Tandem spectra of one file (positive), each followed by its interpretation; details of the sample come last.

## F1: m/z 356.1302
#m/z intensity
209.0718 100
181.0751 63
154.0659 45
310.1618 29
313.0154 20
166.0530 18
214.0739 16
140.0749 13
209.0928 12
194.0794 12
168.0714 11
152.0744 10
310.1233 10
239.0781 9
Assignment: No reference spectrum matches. Formula: undetermined. Losses from the precursor: C6H10O5 to 194.0794. Retention 6.6 min.

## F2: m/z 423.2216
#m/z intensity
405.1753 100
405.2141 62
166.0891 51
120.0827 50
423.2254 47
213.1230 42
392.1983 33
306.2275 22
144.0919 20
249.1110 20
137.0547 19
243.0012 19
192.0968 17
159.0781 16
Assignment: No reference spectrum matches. Formula: undetermined. Losses from the precursor: H2O to 405.2141. Retention 6.6 min.

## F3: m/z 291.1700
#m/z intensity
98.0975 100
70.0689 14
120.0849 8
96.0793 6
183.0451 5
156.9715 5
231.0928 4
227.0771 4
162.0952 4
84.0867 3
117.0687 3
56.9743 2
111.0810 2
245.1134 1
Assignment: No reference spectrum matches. Ranked ion formulas (unconfirmed): C16H23N2O3+, score 0.18. By mass alone: 98.0975 C6H12N+. Retention 6.6 min.

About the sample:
Source given for the study: vinegar
Instrument: Agilent 5977B,  TripleTOF5600
Material: commercial vinegar
Title: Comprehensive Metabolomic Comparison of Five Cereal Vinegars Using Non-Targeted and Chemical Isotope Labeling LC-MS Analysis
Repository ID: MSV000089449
